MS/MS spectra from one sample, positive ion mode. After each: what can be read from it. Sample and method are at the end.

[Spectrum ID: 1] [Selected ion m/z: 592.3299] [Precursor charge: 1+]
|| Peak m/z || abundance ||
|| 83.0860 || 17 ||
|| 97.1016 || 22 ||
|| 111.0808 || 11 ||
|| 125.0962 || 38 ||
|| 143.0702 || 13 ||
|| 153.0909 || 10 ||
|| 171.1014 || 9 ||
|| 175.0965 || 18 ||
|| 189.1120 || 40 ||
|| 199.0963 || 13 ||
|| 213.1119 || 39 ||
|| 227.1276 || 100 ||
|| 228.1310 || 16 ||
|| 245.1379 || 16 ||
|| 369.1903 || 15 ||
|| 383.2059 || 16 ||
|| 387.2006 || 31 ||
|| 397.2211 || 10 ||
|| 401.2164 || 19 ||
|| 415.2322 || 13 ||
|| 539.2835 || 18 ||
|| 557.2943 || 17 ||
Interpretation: Tentative composition C28H50NO12+. Eluted at 4.6 min.
Assigned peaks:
- 83.0860 = C6H11+
- 97.1016 = C7H13+
- 111.0808 = C7H11O+
- 143.0702 = C7H11O3+
- 153.0909 = C9H13O2+
- 171.1014 = C9H15O3+
- 175.0965 = C8H15O4+
- 189.1120 = C9H17O4+
- 199.0963 = C10H15O4+
- 213.1119 = C11H17O4+
- 227.1276 = C12H19O4+
- 245.1379 = C12H21O5+
- 369.1903 = C19H29O7+
- 383.2059 = C20H31O7+
- 387.2006 = C19H31O8+
- 397.2211 = C21H33O7+
- 401.2164 = C20H33O8+
- 415.2322 = C21H35O8+
- 539.2835 = C28H43O10+
- 557.2943 = C28H45O11+

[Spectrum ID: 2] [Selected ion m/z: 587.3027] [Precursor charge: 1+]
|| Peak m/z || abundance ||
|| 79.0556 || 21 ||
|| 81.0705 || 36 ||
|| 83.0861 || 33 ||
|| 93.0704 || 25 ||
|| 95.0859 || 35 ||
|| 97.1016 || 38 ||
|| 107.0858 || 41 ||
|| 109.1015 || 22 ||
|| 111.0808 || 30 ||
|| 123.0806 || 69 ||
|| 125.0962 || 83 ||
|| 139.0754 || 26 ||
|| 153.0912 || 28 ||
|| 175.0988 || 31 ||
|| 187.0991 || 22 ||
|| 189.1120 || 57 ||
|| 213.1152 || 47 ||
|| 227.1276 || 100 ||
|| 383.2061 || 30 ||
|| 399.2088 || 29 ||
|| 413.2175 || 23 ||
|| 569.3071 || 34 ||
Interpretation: Tentative composition C29H47O12+. This scan alone may not settle the call. Eluted at 4.6 min.
Assigned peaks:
- 81.0705 = C6H9+
- 83.0861 = C6H11+
- 93.0704 = C7H9+
- 95.0859 = C7H11+
- 97.1016 = C7H13+
- 107.0858 = C8H11+
- 109.1015 = C8H13+
- 111.0808 = C7H11O+
- 139.0754 = C8H11O2+
- 153.0912 = C9H13O2+
- 189.1120 = C9H17O4+
- 227.1276 = C12H19O4+
- 383.2061 = C20H31O7+
- 413.2175 = C21H33O8+

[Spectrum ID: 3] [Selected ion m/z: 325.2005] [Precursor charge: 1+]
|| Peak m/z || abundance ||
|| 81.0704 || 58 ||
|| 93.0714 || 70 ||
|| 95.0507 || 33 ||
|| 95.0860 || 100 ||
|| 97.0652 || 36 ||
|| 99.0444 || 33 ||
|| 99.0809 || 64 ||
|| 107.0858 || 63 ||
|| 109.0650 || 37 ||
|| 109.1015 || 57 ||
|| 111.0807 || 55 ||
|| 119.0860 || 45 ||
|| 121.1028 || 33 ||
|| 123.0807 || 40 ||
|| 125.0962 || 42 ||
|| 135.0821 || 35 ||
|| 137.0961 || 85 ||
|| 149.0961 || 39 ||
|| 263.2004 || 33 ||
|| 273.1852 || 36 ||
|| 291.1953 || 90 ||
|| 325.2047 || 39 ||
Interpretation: Tentatively the lipid FA 18:4;O3 (C18H28O5, [M+H]+). Eluted at 4.6 min.
Assigned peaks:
- 81.0704 = C6H9+
- 95.0860 = C7H11+
- 97.0652 = C6H9O+
- 99.0444 = C5H7O2+
- 99.0809 = C6H11O+
- 107.0858 = C8H11+
- 109.0650 = C7H9O+
- 109.1015 = C8H13+
- 111.0807 = C7H11O+
- 119.0860 = C9H11+
- 137.0961 = C9H13O+
- 149.0961 = C10H13O+
- 263.2004 = C17H27O2+
- 325.2047 = precursor

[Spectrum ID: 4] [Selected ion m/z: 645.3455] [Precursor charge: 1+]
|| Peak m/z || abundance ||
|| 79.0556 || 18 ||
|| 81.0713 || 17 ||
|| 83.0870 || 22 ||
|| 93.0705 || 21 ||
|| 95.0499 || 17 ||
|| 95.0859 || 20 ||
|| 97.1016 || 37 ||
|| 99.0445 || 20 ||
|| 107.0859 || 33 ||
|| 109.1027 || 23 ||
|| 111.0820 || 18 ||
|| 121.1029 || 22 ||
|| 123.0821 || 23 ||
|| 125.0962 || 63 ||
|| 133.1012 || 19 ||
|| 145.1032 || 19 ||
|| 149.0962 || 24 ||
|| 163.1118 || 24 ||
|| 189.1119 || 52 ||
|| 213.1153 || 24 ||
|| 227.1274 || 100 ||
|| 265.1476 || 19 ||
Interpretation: Fragments with one fitting formula: 149.0962 C10H13O+, 133.1012 C10H13+, 107.0859 C8H11+, 99.0445 C5H7O2+, 97.1016 C7H13+, 95.0859 C7H11+, 95.0499 C6H7O+, 93.0705 C7H9+. Eluted at 4.6 min.

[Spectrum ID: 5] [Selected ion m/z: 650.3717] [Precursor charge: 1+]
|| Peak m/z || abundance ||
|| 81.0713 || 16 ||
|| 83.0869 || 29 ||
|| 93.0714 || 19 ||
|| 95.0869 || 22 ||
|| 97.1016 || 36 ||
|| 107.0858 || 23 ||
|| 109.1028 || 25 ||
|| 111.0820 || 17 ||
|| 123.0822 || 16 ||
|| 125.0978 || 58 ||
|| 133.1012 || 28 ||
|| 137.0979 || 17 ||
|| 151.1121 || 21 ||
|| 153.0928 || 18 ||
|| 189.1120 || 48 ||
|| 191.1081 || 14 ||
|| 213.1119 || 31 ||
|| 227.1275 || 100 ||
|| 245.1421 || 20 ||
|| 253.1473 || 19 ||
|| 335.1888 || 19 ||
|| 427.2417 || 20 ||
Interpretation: Tentative composition C31H56NO13+. This scan alone may not settle the call. Eluted at 4.6 min.
Assigned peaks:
- 97.1016 = C7H13+
- 107.0858 = C8H11+
- 133.1012 = C10H13+
- 151.1121 = C10H15O+
- 189.1120 = C9H17O4+
- 213.1119 = C11H17O4+
- 227.1275 = C12H19O4+
- 245.1421 = C15H19NO2+•
- 253.1473 = C17H19NO+•
- 335.1888 = C22H25NO2+•

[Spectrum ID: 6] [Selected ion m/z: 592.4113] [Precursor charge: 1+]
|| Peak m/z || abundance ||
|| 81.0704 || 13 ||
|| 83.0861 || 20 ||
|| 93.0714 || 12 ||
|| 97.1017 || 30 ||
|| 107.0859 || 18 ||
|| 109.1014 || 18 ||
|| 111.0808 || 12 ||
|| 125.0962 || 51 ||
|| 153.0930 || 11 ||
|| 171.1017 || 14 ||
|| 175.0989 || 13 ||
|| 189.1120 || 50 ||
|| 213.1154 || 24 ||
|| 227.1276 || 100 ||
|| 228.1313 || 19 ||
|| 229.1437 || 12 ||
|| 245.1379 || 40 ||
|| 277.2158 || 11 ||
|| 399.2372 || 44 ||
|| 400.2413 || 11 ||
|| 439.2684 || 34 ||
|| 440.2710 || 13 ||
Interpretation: Fragments with one fitting formula: 171.1017 C9H15O3+, 111.0808 C7H11O+, 109.1014 C8H13+, 107.0859 C8H11+, 97.1017 C7H13+, 83.0861 C6H11+, 81.0704 C6H9+. Eluted at 4.5 min.

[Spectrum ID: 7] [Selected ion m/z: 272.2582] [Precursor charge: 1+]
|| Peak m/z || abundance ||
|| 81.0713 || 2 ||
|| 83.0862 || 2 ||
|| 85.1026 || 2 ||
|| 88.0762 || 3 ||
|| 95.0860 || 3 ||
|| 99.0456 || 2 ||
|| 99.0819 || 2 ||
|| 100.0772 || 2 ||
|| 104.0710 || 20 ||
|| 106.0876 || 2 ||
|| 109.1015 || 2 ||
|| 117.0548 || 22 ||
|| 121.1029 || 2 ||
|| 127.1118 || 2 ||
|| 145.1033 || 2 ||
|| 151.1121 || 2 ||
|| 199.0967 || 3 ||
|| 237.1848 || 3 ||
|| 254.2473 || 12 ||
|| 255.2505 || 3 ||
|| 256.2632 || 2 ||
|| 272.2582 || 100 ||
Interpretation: The ion is C16H34NO2+. This scan alone may not settle the call. Eluted at 4.5 min.
Assigned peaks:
- 83.0862 = C6H11+
- 88.0762 = C4H10NO+
- 95.0860 = C7H11+
- 104.0710 = C4H10NO2+
- 109.1015 = C8H13+
- 127.1118 = C8H15O+
- 254.2473 = C16H32NO+
- 272.2582 = precursor

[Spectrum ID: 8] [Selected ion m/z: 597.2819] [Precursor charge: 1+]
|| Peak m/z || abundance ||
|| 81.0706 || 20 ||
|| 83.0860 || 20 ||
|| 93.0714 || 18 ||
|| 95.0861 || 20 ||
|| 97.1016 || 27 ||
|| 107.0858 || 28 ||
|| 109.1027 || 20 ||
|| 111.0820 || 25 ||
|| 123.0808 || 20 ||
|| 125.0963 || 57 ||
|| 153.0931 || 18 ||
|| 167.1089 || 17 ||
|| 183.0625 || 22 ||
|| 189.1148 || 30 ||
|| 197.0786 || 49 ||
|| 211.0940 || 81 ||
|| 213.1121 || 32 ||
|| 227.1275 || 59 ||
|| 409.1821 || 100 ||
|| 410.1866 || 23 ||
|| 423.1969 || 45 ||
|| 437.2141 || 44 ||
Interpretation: Fragments with one fitting formula: 107.0858 C8H11+, 97.1016 C7H13+, 95.0861 C7H11+, 83.0860 C6H11+, 81.0706 C6H9+. Eluted at 4.6 min.

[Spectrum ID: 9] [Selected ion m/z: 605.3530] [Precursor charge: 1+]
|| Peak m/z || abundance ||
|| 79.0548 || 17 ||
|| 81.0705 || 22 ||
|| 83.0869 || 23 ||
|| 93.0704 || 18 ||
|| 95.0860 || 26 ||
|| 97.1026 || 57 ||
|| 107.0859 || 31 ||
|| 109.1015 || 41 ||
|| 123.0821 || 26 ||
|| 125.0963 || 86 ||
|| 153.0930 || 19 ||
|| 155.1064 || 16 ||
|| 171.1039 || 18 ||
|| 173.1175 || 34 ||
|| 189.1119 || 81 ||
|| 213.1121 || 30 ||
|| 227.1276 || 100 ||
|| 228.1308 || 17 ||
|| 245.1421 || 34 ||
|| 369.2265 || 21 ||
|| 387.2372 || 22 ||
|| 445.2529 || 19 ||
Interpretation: Tentative composition C30H53O12+. Eluted at 4.6 min.
Assigned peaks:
- 79.0548 = C6H7+
- 81.0705 = C6H9+
- 93.0704 = C7H9+
- 95.0860 = C7H11+
- 107.0859 = C8H11+
- 109.1015 = C8H13+
- 155.1064 = C9H15O2+
- 173.1175 = C9H17O3+
- 189.1119 = C9H17O4+
- 213.1121 = C11H17O4+
- 227.1276 = C12H19O4+
- 369.2265 = C20H33O6+
- 387.2372 = C20H35O7+

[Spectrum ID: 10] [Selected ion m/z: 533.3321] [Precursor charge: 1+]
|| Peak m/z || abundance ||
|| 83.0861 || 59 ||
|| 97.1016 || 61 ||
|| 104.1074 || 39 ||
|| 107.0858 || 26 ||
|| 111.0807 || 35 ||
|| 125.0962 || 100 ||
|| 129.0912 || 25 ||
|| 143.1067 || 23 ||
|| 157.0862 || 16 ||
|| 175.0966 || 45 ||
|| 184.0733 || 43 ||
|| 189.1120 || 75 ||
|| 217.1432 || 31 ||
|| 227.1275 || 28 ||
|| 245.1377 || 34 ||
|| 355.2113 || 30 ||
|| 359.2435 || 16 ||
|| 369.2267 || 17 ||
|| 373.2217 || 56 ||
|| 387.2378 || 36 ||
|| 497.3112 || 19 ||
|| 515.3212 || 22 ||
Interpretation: Precursor loses H2O to 515.3212, 2 H2O to 497.3112. Fragments with one fitting formula: 157.0862 C8H13O3+, 129.0912 C7H13O2+, 111.0807 C7H11O+, 107.0858 C8H11+, 104.1074 C5H14NO+, 97.1016 C7H13+, 83.0861 C6H11+. Possible markers: 104.1074 (choline). Eluted at 4.5 min.

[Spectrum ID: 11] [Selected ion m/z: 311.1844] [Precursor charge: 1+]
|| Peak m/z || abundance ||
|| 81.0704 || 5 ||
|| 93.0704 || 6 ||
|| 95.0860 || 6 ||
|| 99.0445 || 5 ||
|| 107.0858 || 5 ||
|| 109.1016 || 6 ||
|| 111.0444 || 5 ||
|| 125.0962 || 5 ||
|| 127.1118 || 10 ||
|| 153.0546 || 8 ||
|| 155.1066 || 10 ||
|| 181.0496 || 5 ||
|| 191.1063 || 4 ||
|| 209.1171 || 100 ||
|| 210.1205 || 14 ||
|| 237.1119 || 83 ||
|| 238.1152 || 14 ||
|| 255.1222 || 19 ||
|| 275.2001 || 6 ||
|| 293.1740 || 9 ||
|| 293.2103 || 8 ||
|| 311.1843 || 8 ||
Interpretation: C17H27O5+; most likely C17H26O5 as [M+H]+. No structure assigned. Eluted at 4.6 min.
Assigned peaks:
- 81.0704 = C6H9+
- 93.0704 = C7H9+
- 95.0860 = C7H11+
- 99.0445 = C5H7O2+
- 107.0858 = C8H11+
- 109.1016 = C8H13+
- 111.0444 = C6H7O2+
- 127.1118 = C8H15O+
- 153.0546 = C8H9O3+
- 155.1066 = C9H15O2+
- 181.0496 = C9H9O4+
- 191.1063 = C12H15O2+
- 209.1171 = C12H17O3+
- 237.1119 = C13H17O4+
- 255.1222 = C13H19O5+
- 293.1740 = C17H25O4+
- 311.1843 = precursor

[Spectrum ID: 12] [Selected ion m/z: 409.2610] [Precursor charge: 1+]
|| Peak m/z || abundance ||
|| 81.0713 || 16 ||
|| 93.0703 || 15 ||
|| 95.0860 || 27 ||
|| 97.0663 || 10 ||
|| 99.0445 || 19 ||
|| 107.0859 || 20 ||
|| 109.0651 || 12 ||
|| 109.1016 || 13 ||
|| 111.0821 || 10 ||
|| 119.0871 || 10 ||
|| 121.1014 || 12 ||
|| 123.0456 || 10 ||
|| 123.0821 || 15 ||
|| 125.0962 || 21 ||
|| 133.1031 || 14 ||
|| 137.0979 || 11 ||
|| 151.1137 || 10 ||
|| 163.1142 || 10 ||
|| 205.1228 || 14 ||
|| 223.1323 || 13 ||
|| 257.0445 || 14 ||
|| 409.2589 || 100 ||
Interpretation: Fragments with one fitting formula: 109.1016 C8H13+, 109.0651 C7H9O+, 107.0859 C8H11+, 99.0445 C5H7O2+, 95.0860 C7H11+, 93.0703 C7H9+. Eluted at 4.6 min.

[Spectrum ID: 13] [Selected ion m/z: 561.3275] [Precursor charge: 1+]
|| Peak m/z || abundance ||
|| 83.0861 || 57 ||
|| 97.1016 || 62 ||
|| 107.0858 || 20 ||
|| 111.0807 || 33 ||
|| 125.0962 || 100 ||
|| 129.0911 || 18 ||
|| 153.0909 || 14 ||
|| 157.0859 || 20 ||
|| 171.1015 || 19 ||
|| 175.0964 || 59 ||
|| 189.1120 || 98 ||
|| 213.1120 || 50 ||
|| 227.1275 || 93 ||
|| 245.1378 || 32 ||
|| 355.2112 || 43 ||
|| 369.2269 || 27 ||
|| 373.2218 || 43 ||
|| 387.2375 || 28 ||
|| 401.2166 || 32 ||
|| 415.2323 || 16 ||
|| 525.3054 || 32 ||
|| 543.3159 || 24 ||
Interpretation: Tentative composition C28H49O11+. Eluted at 4.7 min.
Assigned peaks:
- 83.0861 = C6H11+
- 97.1016 = C7H13+
- 107.0858 = C8H11+
- 111.0807 = C7H11O+
- 129.0911 = C7H13O2+
- 153.0909 = C9H13O2+
- 157.0859 = C8H13O3+
- 171.1015 = C9H15O3+
- 175.0964 = C8H15O4+
- 189.1120 = C9H17O4+
- 213.1120 = C11H17O4+
- 227.1275 = C12H19O4+
- 245.1378 = C12H21O5+
- 355.2112 = C19H31O6+
- 369.2269 = C20H33O6+
- 373.2218 = C19H33O7+
- 387.2375 = C20H35O7+
- 401.2166 = C20H33O8+
- 415.2323 = C21H35O8+
- 525.3054 = C28H45O9+
- 543.3159 = C28H47O10+

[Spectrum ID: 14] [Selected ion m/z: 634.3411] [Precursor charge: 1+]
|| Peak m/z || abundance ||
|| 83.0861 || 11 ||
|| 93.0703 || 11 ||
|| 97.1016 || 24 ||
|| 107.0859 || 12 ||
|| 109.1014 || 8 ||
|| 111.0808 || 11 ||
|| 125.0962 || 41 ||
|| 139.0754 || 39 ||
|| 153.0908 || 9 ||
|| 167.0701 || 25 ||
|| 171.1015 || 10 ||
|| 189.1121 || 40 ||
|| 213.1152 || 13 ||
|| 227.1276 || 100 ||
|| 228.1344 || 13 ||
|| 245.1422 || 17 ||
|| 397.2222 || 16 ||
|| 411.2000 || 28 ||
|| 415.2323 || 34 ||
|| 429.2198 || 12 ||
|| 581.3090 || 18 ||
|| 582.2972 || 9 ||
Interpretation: Tentative composition C30H52NO13+. Eluted at 4.5 min.
Assigned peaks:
- 83.0861 = C6H11+
- 93.0703 = C7H9+
- 97.1016 = C7H13+
- 107.0859 = C8H11+
- 109.1014 = C8H13+
- 111.0808 = C7H11O+
- 139.0754 = C8H11O2+
- 153.0908 = C9H13O2+
- 167.0701 = C9H11O3+
- 171.1015 = C9H15O3+
- 189.1121 = C9H17O4+
- 213.1152 = C14H15NO+•
- 227.1276 = C12H19O4+
- 245.1422 = C15H19NO2+•
- 397.2222 = C21H33O7+
- 415.2323 = C21H35O8+

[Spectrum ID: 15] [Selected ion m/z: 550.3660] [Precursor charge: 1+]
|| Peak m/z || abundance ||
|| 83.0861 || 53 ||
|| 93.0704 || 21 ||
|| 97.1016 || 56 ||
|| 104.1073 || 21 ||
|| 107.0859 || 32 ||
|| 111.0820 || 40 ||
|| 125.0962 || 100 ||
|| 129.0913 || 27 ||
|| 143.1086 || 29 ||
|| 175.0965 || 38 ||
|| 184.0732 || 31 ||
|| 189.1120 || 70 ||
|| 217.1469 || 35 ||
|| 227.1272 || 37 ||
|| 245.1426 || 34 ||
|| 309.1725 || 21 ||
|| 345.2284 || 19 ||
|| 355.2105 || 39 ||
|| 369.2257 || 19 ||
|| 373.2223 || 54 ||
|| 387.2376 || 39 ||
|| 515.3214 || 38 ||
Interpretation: Fragments with one fitting formula: 129.0913 C7H13O2+, 107.0859 C8H11+, 104.1073 C5H14NO+, 97.1016 C7H13+, 93.0704 C7H9+, 83.0861 C6H11+. Possible markers: 104.1073 (choline). Eluted at 4.5 min.

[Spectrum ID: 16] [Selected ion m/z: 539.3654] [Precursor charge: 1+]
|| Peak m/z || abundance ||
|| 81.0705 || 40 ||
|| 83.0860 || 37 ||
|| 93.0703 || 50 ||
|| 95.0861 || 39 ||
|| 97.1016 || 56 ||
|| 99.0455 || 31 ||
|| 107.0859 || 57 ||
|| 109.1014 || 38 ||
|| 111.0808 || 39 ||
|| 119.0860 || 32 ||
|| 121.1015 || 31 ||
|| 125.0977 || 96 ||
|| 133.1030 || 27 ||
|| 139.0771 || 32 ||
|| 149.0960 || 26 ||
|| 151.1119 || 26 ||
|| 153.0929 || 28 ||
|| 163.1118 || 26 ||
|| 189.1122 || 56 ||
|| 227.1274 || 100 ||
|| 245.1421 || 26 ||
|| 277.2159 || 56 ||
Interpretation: Fragments with one fitting formula: 151.1119 C10H15O+, 119.0860 C9H11+, 111.0808 C7H11O+, 109.1014 C8H13+, 107.0859 C8H11+, 97.1016 C7H13+, 95.0861 C7H11+, 93.0703 C7H9+, 83.0860 C6H11+, 81.0705 C6H9+. Eluted at 4.6 min.

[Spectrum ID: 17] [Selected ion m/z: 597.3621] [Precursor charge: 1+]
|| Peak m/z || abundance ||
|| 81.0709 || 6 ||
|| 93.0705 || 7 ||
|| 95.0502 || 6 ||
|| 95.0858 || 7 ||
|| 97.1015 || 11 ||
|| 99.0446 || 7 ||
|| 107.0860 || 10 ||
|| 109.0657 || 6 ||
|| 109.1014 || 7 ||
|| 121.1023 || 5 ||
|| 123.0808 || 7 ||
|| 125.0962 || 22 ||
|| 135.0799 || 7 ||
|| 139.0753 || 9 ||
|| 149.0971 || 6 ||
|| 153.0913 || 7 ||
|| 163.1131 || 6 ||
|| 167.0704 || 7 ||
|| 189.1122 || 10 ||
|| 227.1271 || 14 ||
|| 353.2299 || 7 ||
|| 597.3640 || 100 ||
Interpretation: Tentative composition C32H53O10+. This ion alone may not settle the call. Eluted at 4.5 min.
Assigned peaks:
- 81.0709 = C6H9+
- 93.0705 = C7H9+
- 95.0502 = C6H7O+
- 95.0858 = C7H11+
- 97.1015 = C7H13+
- 99.0446 = C5H7O2+
- 107.0860 = C8H11+
- 109.0657 = C7H9O+
- 109.1014 = C8H13+
- 135.0799 = C9H11O+
- 139.0753 = C8H11O2+
- 149.0971 = C10H13O+
- 153.0913 = C9H13O2+
- 167.0704 = C9H11O3+
- 189.1122 = C9H17O4+
- 227.1271 = C12H19O4+
- 597.3640 = precursor

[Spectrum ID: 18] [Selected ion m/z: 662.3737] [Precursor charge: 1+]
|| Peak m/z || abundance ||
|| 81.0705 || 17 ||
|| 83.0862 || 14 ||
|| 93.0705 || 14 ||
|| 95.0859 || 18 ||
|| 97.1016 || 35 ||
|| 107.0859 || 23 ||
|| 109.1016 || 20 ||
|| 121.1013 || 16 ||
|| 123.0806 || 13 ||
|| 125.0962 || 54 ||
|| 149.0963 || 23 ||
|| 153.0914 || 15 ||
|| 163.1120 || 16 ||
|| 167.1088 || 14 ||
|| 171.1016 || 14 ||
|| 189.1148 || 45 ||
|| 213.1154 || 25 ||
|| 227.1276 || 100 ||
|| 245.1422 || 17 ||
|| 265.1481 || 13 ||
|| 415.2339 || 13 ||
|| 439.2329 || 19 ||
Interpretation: Tentative composition C32H56NO13+. This scan alone may not settle the call. Eluted at 4.6 min.
Assigned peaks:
- 81.0705 = C6H9+
- 83.0862 = C6H11+
- 93.0705 = C7H9+
- 95.0859 = C7H11+
- 97.1016 = C7H13+
- 107.0859 = C8H11+
- 109.1016 = C8H13+
- 149.0963 = C10H13O+
- 153.0914 = C9H13O2+
- 163.1120 = C11H15O+
- 171.1016 = C9H15O3+
- 189.1148 = C12H15NO+•
- 213.1154 = C14H15NO+•
- 227.1276 = C12H19O4+
- 245.1422 = C15H19NO2+•
- 415.2339 = C21H35O8+
- 439.2329 = C23H35O8+

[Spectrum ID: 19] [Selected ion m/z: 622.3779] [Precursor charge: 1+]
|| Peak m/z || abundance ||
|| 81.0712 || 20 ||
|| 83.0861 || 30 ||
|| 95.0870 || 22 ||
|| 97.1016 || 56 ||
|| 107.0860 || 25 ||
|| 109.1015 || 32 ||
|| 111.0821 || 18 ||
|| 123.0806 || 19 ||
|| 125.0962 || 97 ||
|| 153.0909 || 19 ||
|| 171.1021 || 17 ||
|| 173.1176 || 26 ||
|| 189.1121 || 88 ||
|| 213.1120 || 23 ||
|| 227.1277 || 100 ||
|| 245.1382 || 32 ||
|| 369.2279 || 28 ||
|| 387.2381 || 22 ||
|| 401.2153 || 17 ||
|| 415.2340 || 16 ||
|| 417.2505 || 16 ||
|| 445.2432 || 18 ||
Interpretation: C30H56NO12+; most likely C30H52O12 as [M+NH4]+. No structure assigned. This scan alone may not settle the call. Eluted at 4.6 min.
Assigned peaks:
- 83.0861 = C6H11+
- 97.1016 = C7H13+
- 107.0860 = C8H11+
- 109.1015 = C8H13+
- 153.0909 = C9H13O2+
- 171.1021 = C9H15O3+
- 173.1176 = C9H17O3+
- 189.1121 = C9H17O4+
- 213.1120 = C11H17O4+
- 227.1277 = C12H19O4+
- 245.1382 = C12H21O5+
- 369.2279 = C20H33O6+
- 387.2381 = C20H35O7+
- 415.2340 = C21H35O8+
- 417.2505 = C21H37O8+
- 445.2432 = C22H37O9+

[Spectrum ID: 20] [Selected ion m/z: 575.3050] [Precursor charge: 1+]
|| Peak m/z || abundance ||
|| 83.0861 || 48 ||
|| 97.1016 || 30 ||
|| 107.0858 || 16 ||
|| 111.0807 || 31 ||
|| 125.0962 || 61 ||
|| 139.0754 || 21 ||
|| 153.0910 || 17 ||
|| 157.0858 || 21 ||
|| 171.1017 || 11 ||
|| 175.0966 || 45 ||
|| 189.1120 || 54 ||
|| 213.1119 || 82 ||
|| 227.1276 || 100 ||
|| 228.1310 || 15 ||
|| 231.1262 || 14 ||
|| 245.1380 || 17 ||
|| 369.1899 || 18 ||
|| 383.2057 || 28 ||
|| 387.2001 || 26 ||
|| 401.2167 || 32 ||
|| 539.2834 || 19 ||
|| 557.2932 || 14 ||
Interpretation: Tentative composition C28H47O12+. Eluted at 4.6 min.
Assigned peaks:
- 83.0861 = C6H11+
- 97.1016 = C7H13+
- 107.0858 = C8H11+
- 111.0807 = C7H11O+
- 139.0754 = C8H11O2+
- 153.0910 = C9H13O2+
- 157.0858 = C8H13O3+
- 171.1017 = C9H15O3+
- 175.0966 = C8H15O4+
- 189.1120 = C9H17O4+
- 213.1119 = C11H17O4+
- 227.1276 = C12H19O4+
- 245.1380 = C12H21O5+
- 369.1899 = C19H29O7+
- 383.2057 = C20H31O7+
- 387.2001 = C19H31O8+
- 401.2167 = C20H33O8+
- 539.2834 = C28H43O10+

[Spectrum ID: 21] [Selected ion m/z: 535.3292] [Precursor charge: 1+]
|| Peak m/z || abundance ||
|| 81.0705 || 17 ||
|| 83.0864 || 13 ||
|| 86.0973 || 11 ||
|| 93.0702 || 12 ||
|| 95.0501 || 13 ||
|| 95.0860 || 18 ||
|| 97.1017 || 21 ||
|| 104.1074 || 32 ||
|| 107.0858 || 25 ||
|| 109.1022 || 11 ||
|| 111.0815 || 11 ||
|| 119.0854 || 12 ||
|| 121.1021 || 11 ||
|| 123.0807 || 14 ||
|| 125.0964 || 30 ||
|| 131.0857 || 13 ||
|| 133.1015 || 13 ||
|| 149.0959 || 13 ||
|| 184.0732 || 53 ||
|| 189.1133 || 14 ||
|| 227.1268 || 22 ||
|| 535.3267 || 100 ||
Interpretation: Fragments with one fitting formula: 133.1015 C10H13+, 131.0857 C10H11+, 119.0854 C9H11+, 107.0858 C8H11+, 104.1074 C5H14NO+, 97.1017 C7H13+, 95.0860 C7H11+, 93.0702 C7H9+, 86.0973 C5H12N+, 83.0864 C6H11+, 81.0705 C6H9+. Possible markers: 104.1074 (choline). Eluted at 4.6 min.

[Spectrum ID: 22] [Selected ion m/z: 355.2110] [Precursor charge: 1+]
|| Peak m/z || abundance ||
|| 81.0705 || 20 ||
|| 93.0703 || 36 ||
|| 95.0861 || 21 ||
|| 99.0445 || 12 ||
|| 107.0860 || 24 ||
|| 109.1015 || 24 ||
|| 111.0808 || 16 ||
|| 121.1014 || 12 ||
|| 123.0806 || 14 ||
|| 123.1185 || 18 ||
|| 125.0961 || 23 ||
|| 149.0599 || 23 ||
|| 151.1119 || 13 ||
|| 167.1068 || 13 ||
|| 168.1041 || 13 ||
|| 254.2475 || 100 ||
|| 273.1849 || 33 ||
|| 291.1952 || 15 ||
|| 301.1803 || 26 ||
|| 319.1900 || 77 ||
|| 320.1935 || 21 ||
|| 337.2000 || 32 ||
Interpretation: Precursor loses H2O to 337.2000, 2 H2O to 319.1900, 3 H2O to 301.1803, CH2O2 + H2O to 291.1952. Fragments with one fitting formula: 151.1119 C10H15O+, 111.0808 C7H11O+, 109.1015 C8H13+, 107.0860 C8H11+, 99.0445 C5H7O2+, 95.0861 C7H11+, 93.0703 C7H9+, 81.0705 C6H9+. Eluted at 4.6 min.

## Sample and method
Listed for the study as a whole: Homo sapiens, environmental samples
Mass spectrometer: Orbitrap (Q-Exactive)
Study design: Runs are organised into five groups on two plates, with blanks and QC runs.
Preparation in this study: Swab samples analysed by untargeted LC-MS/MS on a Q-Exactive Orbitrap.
Material: swab
Repository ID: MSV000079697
